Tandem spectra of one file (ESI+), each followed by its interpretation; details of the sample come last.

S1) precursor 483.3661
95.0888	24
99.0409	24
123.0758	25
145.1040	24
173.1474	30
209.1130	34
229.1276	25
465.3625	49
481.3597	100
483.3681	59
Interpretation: Ion formula probably C28H51O6+. A better scan would help confirm this. Much of the strong signal is not assigned to this ion. Retention 8.1 min.

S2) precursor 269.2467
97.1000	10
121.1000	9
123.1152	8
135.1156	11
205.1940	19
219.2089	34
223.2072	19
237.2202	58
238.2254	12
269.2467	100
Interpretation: Precursor loses CH4O to 237.2202. Tentatively the lipid FA 16:1 methyl ester (C17H32O2, [M+H]+). Confidence 0.59. Retention 8.2 min.

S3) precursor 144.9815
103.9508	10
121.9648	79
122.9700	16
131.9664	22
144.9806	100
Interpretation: Reads as inorganic or metal-containing ion. Confidence 0.80. Retention 8.2 min.

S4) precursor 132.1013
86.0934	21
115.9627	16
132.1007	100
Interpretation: The ion is C6H14NO2+. A better scan would help confirm this. Retention 8.2 min.

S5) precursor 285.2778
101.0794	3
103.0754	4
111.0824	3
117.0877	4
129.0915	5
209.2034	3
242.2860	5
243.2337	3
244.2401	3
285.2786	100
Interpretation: Ion formula probably C18H37O2+. Retention 8.2 min.

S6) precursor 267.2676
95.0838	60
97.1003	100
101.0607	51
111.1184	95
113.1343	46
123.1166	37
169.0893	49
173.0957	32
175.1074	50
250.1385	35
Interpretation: Fragments: 97.1003 C7H13+, 95.0838 C7H11+. Ion formula probably C18H35O+. Retention 8.2 min.

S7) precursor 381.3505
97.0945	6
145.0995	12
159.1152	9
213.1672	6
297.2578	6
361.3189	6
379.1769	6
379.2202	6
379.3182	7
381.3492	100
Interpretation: Ion formula probably C28H45+. A better scan would help confirm this. Retention 8.2 min.

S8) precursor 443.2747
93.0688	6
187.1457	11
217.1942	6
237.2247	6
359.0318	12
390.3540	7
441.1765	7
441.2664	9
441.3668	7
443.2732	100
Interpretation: Ion formula probably C25H40NaO5+. Another ion of the same compound would help confirm this. Retention 8.3 min.

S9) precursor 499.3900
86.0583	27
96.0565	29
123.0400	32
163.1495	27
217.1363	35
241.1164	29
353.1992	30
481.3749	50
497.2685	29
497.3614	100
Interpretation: No confident formula. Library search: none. Retention 8.3 min.

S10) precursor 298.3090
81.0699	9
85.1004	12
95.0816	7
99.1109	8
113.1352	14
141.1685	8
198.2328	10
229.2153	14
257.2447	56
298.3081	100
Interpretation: Assigned ions: 85.1004 C6H13+, 81.0699 C6H9+. Ion formula probably C19H40NO+. Retention 8.3 min.

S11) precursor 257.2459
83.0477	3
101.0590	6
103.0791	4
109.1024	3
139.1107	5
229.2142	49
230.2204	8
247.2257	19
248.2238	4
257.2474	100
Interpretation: Precursor loses C2H4 to 229.2142. Main product ions: 229.2142 C14H29O2+, 139.1107 C9H15O+, 101.0590 C5H9O2+, 83.0477 C5H7O+. Tentatively Ethyl myristate, CCCCCCCCCCCCCC(=O)OCC or a related isomer (C16H32O2, [M+H]+). Confidence 0.67. Retention 8.3 min.
Possible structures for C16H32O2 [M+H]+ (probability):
- Ethyl myristate, CCCCCCCCCCCCCC(=O)OCC (67%)
- other (33%)

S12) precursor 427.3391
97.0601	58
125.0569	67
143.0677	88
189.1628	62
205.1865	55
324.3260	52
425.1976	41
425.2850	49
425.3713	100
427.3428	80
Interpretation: No confident formula. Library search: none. Retention 8.3 min.

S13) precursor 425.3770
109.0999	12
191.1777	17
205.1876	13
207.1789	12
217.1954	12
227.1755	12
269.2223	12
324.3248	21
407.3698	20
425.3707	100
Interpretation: By mass alone: 109.0999 C8H13+. No confident formula. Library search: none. Retention 8.3 min.

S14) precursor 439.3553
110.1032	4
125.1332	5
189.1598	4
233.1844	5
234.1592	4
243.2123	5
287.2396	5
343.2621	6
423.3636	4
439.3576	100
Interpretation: Ion formula probably C30H47O2+. Retention 8.3 min.

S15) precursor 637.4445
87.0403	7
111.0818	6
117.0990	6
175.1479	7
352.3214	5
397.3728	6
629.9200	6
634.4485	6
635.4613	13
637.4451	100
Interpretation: Ion formula probably C40H61O6+. Retention 8.4 min.

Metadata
Sample origin: Homo sapiens
Mass spectrometer: maXis
Preparation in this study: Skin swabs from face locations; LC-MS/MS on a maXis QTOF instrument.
Treatment: Colgate facial cleanser
Material: facial skin swab
Time: day 1, 0 hours after first use
Data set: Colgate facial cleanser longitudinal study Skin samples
Tags: Facial cleanser, skin, temporal
